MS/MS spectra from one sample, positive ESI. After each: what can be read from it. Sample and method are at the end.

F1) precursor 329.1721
67.055 12 C5H7+
81.070 15 C6H9+
93.070 12 C7H9+
95.086 14 C7H11+
109.101 12 C8H13+
125.096 13 C8H13O+
139.112 11 C9H15O+
275.200 16
293.211 32
329.172 100 C18H26NaO4+ (precursor)
ID: Ion formula C18H26NaO4+; adduct and structure open. This ion alone may not settle the call. Estimated probability 0.93. Observed at 3.3 min.

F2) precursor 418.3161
67.055 85 C5H7+
81.070 91 C6H9+
93.070 95 C7H9+
95.086 100 C7H11+
97.065 73 C6H9O+
109.065 62 C7H9O+
109.101 90 C8H13+
119.086 60 C9H11+
125.096 60 C8H13O+
169.122 93 C10H17O2+
ID: Tentative composition C22H44NO6+. Estimated probability 0.59. Observed at 3.4 min.

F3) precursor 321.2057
57.034 73 C3H5O+
79.054 54 C6H7+
93.070 59 C7H9+
119.086 65 C9H11+
131.086 63 C10H11+
135.080 67 C9H11O+
159.081 100 C11H11O+
253.107 56
289.179 76 C18H25O3+ loss of CH4O
321.206 69 C19H29O4+ (precursor)
ID: A weak lead: FA 18:5;O2 methyl ester, C19H28O4, [M+H]+. Estimated probability 0.66. Observed at 3.1 min.

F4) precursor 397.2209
67.055 79 C5H7+
79.054 69 C6H7+
81.070 63 C6H9+
93.070 62 C7H9+
95.086 59 C7H11+
107.049 85 C7H7O+
109.065 62 C7H9O+
125.060 52 C7H9O2+
137.096 54 C9H13O+
397.221 100 C21H33O7+ (precursor)
ID: C21H33O7+; most likely C21H32O7 as [M+H]+. No structure assigned. Estimated probability 0.83. Observed at 3.0 min.

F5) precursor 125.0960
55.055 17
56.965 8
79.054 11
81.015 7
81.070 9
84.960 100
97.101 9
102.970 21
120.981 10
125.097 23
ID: Tentative composition C8H13O+. May be an in-source fragment. Much of the strong signal is not assigned to this ion. Observed at 2.9 min.

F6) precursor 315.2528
67.055 61 C5H7+
81.070 82 C6H9+
85.101 46 C6H13+
95.086 84 C7H11+
109.101 37 C8H13+
113.096 53 C7H13O+
123.117 27 C9H15+
133.101 31 C10H13+
149.133 32 C11H17+
279.231 100 C18H31O2+ loss of 2 H2O
ID: C18H35O4+; most likely C18H34O4 as [M+H]+. No structure assigned. Likely class: Fatty Acyls. Estimated probability 0.93. Observed at 3.2 min.

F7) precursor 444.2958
67.055 27 C5H7+
81.070 29 C6H9+
93.070 27 C7H9+
95.086 28 C7H11+
119.086 28 C9H11+
133.101 25 C10H13+
299.200 29 C20H27O2+
317.211 59 C20H29O3+
391.248 26 C23H35O5+ loss of 2 H2O + NH3
409.260 100 C23H37O6+ loss of H2O + NH3
ID: Tentative composition C23H42NO7+. Estimated probability 0.59. Observed at 3.2 min.

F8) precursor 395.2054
79.054 44 C6H7+
81.070 30 C6H9+
93.070 34 C7H9+
107.049 63 C7H7O+
107.085 30 C8H11+
109.065 30 C7H9O+
135.080 34 C9H11O+
175.075 52 C11H11O2+
237.112 48 C13H17O4+
395.202 100 C21H31O7+ (precursor)
ID: Tentative composition C21H31O7+. Estimated probability 0.65. Observed at 3.3 min.

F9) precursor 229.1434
67.055 63 C5H7+
81.034 28 C5H5O+
81.070 37 C6H9+
83.086 46 C6H11+
95.086 66 C7H11+
109.101 100 C8H13+
175.148 30
193.122 36 C12H17O2+ loss of 2 H2O
211.133 32 C12H19O3+ loss of H2O
229.142 22 C12H21O4+ (precursor)
ID: Likely the lipid FA 12:2;O2 (C12H20O4, [M+H]+). Estimated probability 0.75. Observed at 3.3 min.

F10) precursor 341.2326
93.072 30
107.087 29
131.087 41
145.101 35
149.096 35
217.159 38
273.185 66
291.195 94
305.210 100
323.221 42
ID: Ion formula C19H33O5+; adduct and structure open. This ion alone may not settle the call. Much of the strong signal is not assigned to this ion. Observed at 3.1 min.

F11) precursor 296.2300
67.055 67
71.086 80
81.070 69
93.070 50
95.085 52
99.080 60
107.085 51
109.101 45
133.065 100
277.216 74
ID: Tentative composition C18H31O3+. Likely class: Fatty Acyls. The selected precursor is its M+1 isotope peak. Estimated probability 0.90. Observed at 3.4 min.

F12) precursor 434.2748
67.055 35 C5H7+
97.101 32 C7H13+
109.101 64 C8H13+
125.096 49 C8H13O+
173.117 29 C9H17O3+
189.112 50 C9H17O4+
227.128 100 C12H19O4+
229.143 81 C12H21O4+
245.138 72 C12H21O5+
399.239 54 C21H35O7+ loss of H2O + NH3
ID: C21H40NO8+; most likely C21H36O8 as [M+NH4]+. No structure assigned. Estimated probability 0.97. Observed at 3.4 min.

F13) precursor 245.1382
79.054 30 C6H7+
81.070 32 C6H9+
93.070 38 C7H9+
121.101 100 C9H13+
131.086 36 C10H11+
139.112 49 C9H15O+
145.101 32 C11H13+
163.112 42 C11H15O+ loss of CH6O4
185.133 34
245.138 74 C12H21O5+ (precursor)
ID: C12H21O5+; most likely C12H20O5 as [M+H]+. No structure assigned. Estimated probability 0.89. Observed at 3.0 min.
Possible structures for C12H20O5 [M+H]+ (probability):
Pandangolide 1a, CC1CCCCCC(O)C(=O)C(O)CC(=O)O1: 0.09
6-[5-(carboxymethyl)oxolan-2-yl]hexanoic acid, O=C(O)CCCCCC1CCC(CC(=O)O)O1: 0.05
O=C(O)CCCCCCCC1OC(=O)CC1O: 0.03
other: 0.83

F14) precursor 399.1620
67.055 19 C5H7+
81.070 18 C6H9+
93.070 14 C7H9+
95.086 17 C7H11+
209.079 32 C9H14NaO4+
213.073 24 C8H14NaO5+
289.179 20
295.115 35 C13H20NaO6+
299.110 15 C12H20NaO7+
399.162 100 C17H28NaO9+ (precursor)
ID: C17H28NaO9+; most likely C17H28O9 as [M+Na]+. No structure assigned. Likely class: Carboxylic acids and derivatives. A better scan would help confirm this. Estimated probability 0.92. Observed at 3.1 min.
Possible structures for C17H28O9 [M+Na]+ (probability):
COC(=O)CC(C)OC(=O)CC(C)OC(=O)CC(C)OC(=O)CC(C)O (in silico): 0.15
COC(C)CC(=O)OC(C)CC(=O)OC(C)CC(=O)OC(C)CC(=O)O (in silico): 0.03
other: 0.82

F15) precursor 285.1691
81.034 87 C5H5O+
81.070 60 C6H9+
83.086 54 C6H11+
95.086 50 C7H11+
119.086 44 C9H11+
133.101 45 C10H13+
147.117 43 C11H15+
193.122 100 C12H17O2+ loss of C3H8O3
211.133 47 C12H19O3+ loss of C3H6O2
249.185 46
ID: C15H25O5+; most likely C15H24O5 as [M+H]+. No structure assigned. Estimated probability 0.71. Observed at 3.1 min.
Possible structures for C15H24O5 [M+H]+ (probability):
O=C(CCCCCCCc1ccco1)OCC(O)CO (in silico): 0.11
CCC=CCC1C(=O)CCC1CC(=O)OCC(O)CO: 0.10
other: 0.79

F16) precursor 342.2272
67.055 27 C5H7+
69.070 34 C5H9+
79.054 30 C6H7+
81.070 26 C6H9+
93.070 40 C7H9+
95.086 100 C7H11+
113.096 35 C7H13O+
121.101 29 C9H13+
133.065 28 C9H9O+
139.112 39 C9H15O+
ID: C18H32NO5+; most likely C18H28O5 as [M+NH4]+. No structure assigned. Estimated probability 0.89. Observed at 3.4 min.

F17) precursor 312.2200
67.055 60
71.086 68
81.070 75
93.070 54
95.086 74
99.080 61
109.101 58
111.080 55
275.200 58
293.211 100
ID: Low-mass fragments fit 109.101 C8H13+, 95.086 C7H11+, 93.070 C7H9+, 81.070 C6H9+, 71.086 C5H11+, 67.055 C5H7+. Observed at 3.3 min.

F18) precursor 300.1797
58.066 18 C3H8N+
67.055 10 C5H7+
81.070 25 C6H9+
86.060 70 C4H8NO+
95.086 11 C7H11+
112.076 13 C6H10NO+
123.117 100 C9H15+
168.138 36 C10H18NO+
193.138 8
283.096 22
ID: Tentative composition C15H26NO5+. Estimated probability 0.81. Observed at 3.0 min.

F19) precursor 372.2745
67.055 58 C5H7+
69.070 48 C5H9+
81.070 80 C6H9+
93.070 54 C7H9+
95.049 47 C6H7O+
95.086 100 C7H11+
107.086 50 C8H11+
133.101 48 C10H13+
291.195 54 C18H27O3+ loss of C2H11NO2
309.205 52 C18H29O4+ loss of C2H9NO
ID: C20H38NO5+; most likely C20H34O5 as [M+NH4]+. No structure assigned. Estimated probability 0.89. Observed at 3.0 min.
Possible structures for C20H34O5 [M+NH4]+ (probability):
CCOC(=O)CCCCCCCC1OC1CC1OC1CC1OC1CC: 0.20
other: 0.80

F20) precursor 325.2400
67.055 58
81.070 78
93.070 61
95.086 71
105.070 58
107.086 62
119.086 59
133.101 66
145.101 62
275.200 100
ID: Low-mass fragments fit 133.101 C10H13+, 119.086 C9H11+, 107.086 C8H11+, 105.070 C8H9+, 95.086 C7H11+, 93.070 C7H9+, 81.070 C6H9+, 67.055 C5H7+. Observed at 3.2 min.

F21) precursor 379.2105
67.055 17 C5H7+
69.034 20 C4H5O+
79.054 14 C6H7+
81.070 19 C6H9+
93.070 13 C7H9+
107.049 14 C7H7O+
109.065 14 C7H9O+
161.096 13 C11H13O+
259.169 15 C17H23O2+
379.209 100 C21H31O6+ (precursor)
ID: Tentative composition C21H31O6+. Estimated probability 0.69. Observed at 3.1 min.

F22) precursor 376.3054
67.055 35 C5H7+
69.034 100 C4H5O+
81.070 33 C6H9+
87.044 27 C4H7O2+
95.086 27 C7H11+
109.065 25 C7H9O+
109.101 29 C8H13+
187.097 20 C9H15O4+
229.143 29
341.196 19
ID: Tentative composition C20H42NO5+. This ion alone may not settle the call. Estimated probability 0.89. Observed at 3.1 min.

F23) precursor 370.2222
67.055 59 C5H7+
69.070 59 C5H9+
79.054 76 C6H7+
81.034 79 C5H5O+
81.070 100 C6H9+
91.054 56 C7H7+
93.070 58 C7H9+
105.070 56 C8H9+
107.049 54 C7H7O+
109.065 68 C7H9O+
ID: Tentative composition C19H32NO6+. Estimated probability 0.83. Observed at 3.1 min.

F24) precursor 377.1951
67.055 31 C5H7+
79.054 32 C6H7+
81.070 31 C6H9+
93.070 28 C7H9+
107.049 36 C7H7O+
107.086 25 C8H11+
135.044 25 C8H7O2+
191.070 26 C11H11O3+
295.226 43
377.194 100 C21H29O6+ (precursor)
ID: C21H29O6+; most likely C21H28O6 as [M+H]+. No structure assigned. Estimated probability 0.72. Observed at 3.4 min.

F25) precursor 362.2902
67.055 37 C5H7+
71.049 100 C4H7O+
81.070 48 C6H9+
109.101 31 C8H13+
125.096 21 C8H13O+
155.107 35 C9H15O2+
155.143 75 C10H19O+
173.117 75 C9H17O3+
189.112 21 C9H17O4+
277.216 21 C18H29O2+ loss of CH11NO3
ID: A weak lead: FA 19:1;O3, C19H36O5, [M+NH4]+. Estimated probability 0.65. Observed at 3.4 min.

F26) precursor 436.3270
67.055 20 C5H7+
81.070 18 C6H9+
93.070 13 C7H9+
109.101 30 C8H13+
149.133 15 C11H17+
159.117 15 C12H15+
173.117 29 C9H17O3+
177.127 17 C12H17O+
229.143 100 C12H21O4+
269.174 80
ID: C22H46NO7+; most likely C22H42O7 as [M+NH4]+. No structure assigned. Estimated probability 0.86. Observed at 3.2 min.

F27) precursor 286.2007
81.034 80 C5H5O+
81.070 71 C6H9+
83.086 51 C6H11+
91.054 49 C7H7+
93.070 43 C7H9+
95.049 43 C6H7O+
95.085 52 C7H11+
119.086 49 C9H11+
157.101 48 C12H13+
193.122 100 C12H17O2+ loss of C3H11NO2
ID: C15H28NO4+; most likely C15H24O4 as [M+NH4]+. No structure assigned. Estimated probability 0.75. Observed at 3.4 min.

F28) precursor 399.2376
57.034 52 C3H5O+
67.055 65 C5H7+
79.054 56 C6H7+
81.070 74 C6H9+
93.070 58 C7H9+
95.086 65 C7H11+
109.065 64 C7H9O+
123.081 57 C8H11O+
159.081 75 C11H11O+
289.180 100 C18H25O3+
ID: C21H35O7+; most likely C21H34O7 as [M+H]+. No structure assigned. Estimated probability 0.72. Observed at 3.2 min.

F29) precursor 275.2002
105.070 21 C8H9+
111.044 25 C6H7O2+
133.101 19 C10H13+
163.112 33 C11H15O+
181.122 44 C11H17O2+ loss of C7H10
191.107 53 C12H15O2+ loss of C6H12
209.117 20
227.128 100
241.143 34
275.200 62 C18H27O2+ (precursor)
ID: Ion formula C18H27O2+; adduct and structure open. May be an in-source fragment. Estimated probability 1.00. Observed at 3.1 min.

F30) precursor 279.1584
57.034 100 C3H5O+
67.055 36 C5H7+
79.054 59 C6H7+
93.070 70 C7H9+
95.086 44 C7H11+
107.049 47 C7H7O+
131.086 43 C10H11+
135.044 48 C8H7O2+
191.107 70 C12H15O2+ loss of C4H8O2
201.127 44 C14H17O+ loss of C2H6O3
ID: C16H23O4+; most likely C16H22O4 as [M+H]+. No structure assigned. Estimated probability 0.82. Observed at 3.3 min.

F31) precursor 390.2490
67.055 48 C5H7+
81.070 55 C6H9+
95.086 61 C7H11+
109.065 58 C7H9O+
113.060 49 C6H9O2+
149.024 63 C8H5O3+
149.096 62 C10H13O+
249.148 53
287.164 88 C18H23O3+
305.174 100 C18H25O4+ loss of CH11NO3
ID: Tentative composition C19H36NO7+. The call may need more than this one scan. Estimated probability 0.54. Observed at 3.2 min.

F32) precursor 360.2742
60.045 100 C2H6NO+
79.054 10 C6H7+
81.070 12 C6H9+
93.070 11 C7H9+
95.086 12 C7H11+
135.080 11 C9H11O+
160.133 12 C8H18NO2+
173.117 15 C9H17O3+
187.133 17 C10H19O3+
360.275 14 C19H38NO5+ (precursor)
ID: C19H38NO5+; most likely C19H37NO5 as [M+H]+. No structure assigned. A better scan would help confirm this. Estimated probability 0.76. Observed at 3.0 min.

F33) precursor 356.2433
67.055 70 C5H7+
81.070 71 C6H9+
91.054 100 C7H7+
93.070 60 C7H9+
95.086 65 C7H11+
117.070 55 C9H9+
119.086 48 C9H11+
129.070 71 C10H9+
131.086 70 C10H11+
145.101 98 C11H13+
ID: Tentative composition C19H34NO5+. Estimated probability 0.80. Observed at 3.0 min.

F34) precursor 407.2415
67.055 9 C5H7+
69.034 7 C4H5O+
79.054 7 C6H7+
81.070 12 C6H9+
93.070 7 C7H9+
95.086 8 C7H11+
105.070 8 C8H9+
129.055 8 C6H9O3+
149.096 9 C10H13O+
407.242 100 C21H36NaO6+ (precursor)
ID: Tentative composition C21H36NaO6+. A better scan would help confirm this. Estimated probability 0.81. Observed at 3.1 min.

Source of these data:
Source given for the study: environmental samples
Acquired on: Q Exactive
Preparation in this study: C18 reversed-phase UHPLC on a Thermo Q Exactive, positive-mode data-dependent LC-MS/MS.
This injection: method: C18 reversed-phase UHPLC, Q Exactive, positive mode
Project: EMP 500 Metabolomics
